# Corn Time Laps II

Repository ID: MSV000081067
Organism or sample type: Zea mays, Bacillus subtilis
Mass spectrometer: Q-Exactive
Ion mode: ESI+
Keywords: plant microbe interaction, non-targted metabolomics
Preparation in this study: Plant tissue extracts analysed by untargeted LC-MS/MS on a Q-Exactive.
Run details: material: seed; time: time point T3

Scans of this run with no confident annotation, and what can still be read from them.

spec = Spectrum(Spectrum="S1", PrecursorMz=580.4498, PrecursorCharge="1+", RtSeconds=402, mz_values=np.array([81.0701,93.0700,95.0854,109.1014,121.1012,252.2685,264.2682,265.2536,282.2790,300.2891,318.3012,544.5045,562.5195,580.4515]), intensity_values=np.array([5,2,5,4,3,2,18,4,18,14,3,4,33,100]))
Small ions: 121.1012 C9H13+, 109.1014 C8H13+, 95.0854 C7H11+, 93.0700 C7H9+, 81.0701 C6H9+. No formula scored well. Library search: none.

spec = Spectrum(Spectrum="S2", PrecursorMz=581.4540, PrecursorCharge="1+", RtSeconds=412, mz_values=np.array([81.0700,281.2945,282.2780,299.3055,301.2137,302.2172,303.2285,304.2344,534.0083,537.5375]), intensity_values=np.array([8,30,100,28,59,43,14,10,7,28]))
Ion formula probably C36H62NaO4+. Much of the strong signal is not assigned to this ion.

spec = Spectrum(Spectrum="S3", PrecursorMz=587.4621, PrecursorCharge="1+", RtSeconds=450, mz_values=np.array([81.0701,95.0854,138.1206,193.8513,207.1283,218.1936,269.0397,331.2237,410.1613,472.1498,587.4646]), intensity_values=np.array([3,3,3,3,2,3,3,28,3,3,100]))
Ion formula probably C35H64NaO5+. A better scan would help confirm this. Confidence 0.80.
Assigned peaks: m/z 81.0701 C6H9+; m/z 95.0854 C7H11+; m/z 331.2237 C19H32NaO3+; m/z 587.4646 precursor

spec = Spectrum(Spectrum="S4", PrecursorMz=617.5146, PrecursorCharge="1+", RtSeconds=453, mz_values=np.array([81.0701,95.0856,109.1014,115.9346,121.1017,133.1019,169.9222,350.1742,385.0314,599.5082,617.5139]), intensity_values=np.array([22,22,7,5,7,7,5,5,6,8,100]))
Ion formula probably C39H69O5+.
Assigned peaks: m/z 81.0701 C6H9+; m/z 95.0856 C7H11+; m/z 109.1014 C8H13+; m/z 121.1017 C9H13+; m/z 133.1019 C10H13+; m/z 617.5139 precursor

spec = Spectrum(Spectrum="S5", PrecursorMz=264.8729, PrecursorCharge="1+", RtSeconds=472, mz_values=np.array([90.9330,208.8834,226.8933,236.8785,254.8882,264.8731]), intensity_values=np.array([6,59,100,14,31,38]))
Reads as inorganic or metal-containing ion. Confidence 0.80.
